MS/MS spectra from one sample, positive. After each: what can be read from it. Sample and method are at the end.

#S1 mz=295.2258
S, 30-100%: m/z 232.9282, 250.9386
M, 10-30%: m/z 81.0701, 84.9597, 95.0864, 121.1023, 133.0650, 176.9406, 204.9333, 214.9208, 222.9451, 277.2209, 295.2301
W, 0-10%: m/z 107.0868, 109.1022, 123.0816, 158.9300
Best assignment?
Ion formula probably C18H31O3+. Much of the strong signal is not assigned to this ion. It comes off at 269 s.

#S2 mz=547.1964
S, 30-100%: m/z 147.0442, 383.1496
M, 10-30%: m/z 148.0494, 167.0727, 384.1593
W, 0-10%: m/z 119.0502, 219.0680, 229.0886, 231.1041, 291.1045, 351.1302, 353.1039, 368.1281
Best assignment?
Likely formula C31H30O9 ([M+H]+, ion C31H31O9+). It comes off at 273 s.

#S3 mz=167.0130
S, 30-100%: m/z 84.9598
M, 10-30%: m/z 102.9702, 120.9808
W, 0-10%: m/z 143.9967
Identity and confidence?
Reads as inorganic or metal-containing ion. It comes off at 266 s.

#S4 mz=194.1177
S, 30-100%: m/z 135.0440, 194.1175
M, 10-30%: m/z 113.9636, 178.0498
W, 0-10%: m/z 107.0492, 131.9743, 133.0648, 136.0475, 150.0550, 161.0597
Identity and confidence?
Peaks explained: 150.0550 C8H8NO2+, 135.0440 C8H7O2+, 133.0648 C9H9O+, 107.0492 C7H7O+. Likely formula C11H15NO2 ([M+H]+, ion C11H16NO2+). It comes off at 268 s.

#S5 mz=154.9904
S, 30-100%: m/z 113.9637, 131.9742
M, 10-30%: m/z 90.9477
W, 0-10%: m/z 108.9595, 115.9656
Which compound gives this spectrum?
Reads as inorganic or metal-containing ion. It comes off at 272 s.

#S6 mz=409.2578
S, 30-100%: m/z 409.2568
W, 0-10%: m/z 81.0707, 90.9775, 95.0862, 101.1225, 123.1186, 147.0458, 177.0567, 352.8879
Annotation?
Ion formula probably C23H37O6+. It comes off at 270 s.

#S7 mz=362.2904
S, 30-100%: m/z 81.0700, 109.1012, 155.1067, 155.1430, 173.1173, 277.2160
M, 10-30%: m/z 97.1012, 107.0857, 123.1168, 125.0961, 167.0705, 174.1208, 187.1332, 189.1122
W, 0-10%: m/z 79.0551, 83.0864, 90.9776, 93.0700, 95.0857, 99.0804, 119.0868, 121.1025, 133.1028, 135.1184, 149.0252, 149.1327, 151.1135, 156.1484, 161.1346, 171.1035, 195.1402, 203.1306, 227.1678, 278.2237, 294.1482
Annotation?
Peaks explained: 277.2160 C18H29O2+, 173.1173 C9H17O3+, 155.1430 C10H19O+, 155.1067 C9H15O2+, 109.1012 C8H13+, 81.0700 C6H9+. A weak lead: FA 19:1;O3, C19H36O5, [M+NH4]+. It comes off at 265 s.

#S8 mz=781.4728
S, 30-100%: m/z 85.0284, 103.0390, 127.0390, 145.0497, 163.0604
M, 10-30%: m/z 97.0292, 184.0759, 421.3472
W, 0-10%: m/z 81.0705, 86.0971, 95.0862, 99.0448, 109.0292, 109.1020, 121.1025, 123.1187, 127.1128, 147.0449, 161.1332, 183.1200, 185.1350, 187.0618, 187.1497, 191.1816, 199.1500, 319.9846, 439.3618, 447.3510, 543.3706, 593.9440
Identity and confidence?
Low-mass fragments fit 161.1332 C12H17+, 127.1128 C8H15O+, 109.0292 C6H5O2+, 103.0390 C4H7O3+, 99.0448 C5H7O2+, 97.0292 C5H5O2+, 95.0862 C7H11+, 85.0284 C4H5O2+. It comes off at 268 s.

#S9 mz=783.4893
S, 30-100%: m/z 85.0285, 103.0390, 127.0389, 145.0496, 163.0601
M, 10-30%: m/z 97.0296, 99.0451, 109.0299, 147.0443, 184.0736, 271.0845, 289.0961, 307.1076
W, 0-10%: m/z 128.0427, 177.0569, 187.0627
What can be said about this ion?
Ion formula probably C42H71O13+. Another ion of the same compound would help confirm this. It comes off at 264 s.

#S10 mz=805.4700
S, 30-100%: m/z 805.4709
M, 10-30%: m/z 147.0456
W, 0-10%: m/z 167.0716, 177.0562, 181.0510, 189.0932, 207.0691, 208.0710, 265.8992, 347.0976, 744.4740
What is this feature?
Ion formula C42H70NaO13+; adduct and structure open. Another ion of the same compound would help confirm this. It comes off at 262 s.

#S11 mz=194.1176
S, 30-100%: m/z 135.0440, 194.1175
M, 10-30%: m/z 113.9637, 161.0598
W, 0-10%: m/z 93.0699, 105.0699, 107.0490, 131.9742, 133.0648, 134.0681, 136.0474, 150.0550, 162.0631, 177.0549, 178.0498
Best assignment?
Assigned ions: 150.0550 C8H8NO2+, 135.0440 C8H7O2+, 133.0648 C9H9O+, 105.0699 C8H9+. Likely formula C11H15NO2 ([M+H]+, ion C11H16NO2+). It comes off at 262 s.

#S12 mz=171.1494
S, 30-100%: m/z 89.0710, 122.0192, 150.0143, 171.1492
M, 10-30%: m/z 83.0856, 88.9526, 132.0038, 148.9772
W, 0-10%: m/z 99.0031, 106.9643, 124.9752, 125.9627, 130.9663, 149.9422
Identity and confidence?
Ion formula probably C9H19N2O+. This spectrum alone may not be enough to confirm it. It comes off at 273 s.

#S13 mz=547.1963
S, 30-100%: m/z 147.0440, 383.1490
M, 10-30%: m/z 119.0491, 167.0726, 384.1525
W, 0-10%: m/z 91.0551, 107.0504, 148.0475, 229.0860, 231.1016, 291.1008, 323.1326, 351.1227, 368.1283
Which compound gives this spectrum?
Likely formula C31H30O9 ([M+H]+, ion C31H31O9+). It comes off at 267 s.

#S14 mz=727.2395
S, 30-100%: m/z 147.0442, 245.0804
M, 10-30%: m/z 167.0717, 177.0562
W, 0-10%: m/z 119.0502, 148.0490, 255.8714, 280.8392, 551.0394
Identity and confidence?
Ion formula probably C40H39O13+. This scan alone may not settle the call. It comes off at 268 s.

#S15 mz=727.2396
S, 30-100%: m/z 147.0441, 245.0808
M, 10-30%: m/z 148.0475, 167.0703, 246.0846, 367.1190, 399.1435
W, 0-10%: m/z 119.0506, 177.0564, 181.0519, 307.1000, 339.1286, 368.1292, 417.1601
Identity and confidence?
Likely formula C40H38O13 ([M+H]+, ion C40H39O13+). It comes off at 261 s.
Chance of each structure for C40H38O13 [M+H]+: COc1cc(C2OC(c3cc(OC)c(O)c(OC)c3)C(COC(=O)C=Cc3ccc(O)cc3)C2COC(=O)C=Cc2ccc(O)cc2)cc(C=O)c1O, p=10% | other, p=90%

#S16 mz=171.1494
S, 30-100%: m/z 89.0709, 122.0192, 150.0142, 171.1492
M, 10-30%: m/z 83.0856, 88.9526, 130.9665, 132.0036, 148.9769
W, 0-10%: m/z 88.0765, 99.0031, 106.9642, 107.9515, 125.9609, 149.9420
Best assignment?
Ion formula probably C9H19N2O+. This spectrum alone may not be enough to confirm it. It comes off at 267 s.

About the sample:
Sample origin: Zea mays with Bacillus subtilis
MS platform: Q-Exactive
Preparation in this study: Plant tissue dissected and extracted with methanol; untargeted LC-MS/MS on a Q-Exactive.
Treatment: Bacillus subtilis inoculation
Material: corn plant tissue
Extract: methanol
Title: Corn-Bacillus Interaction V
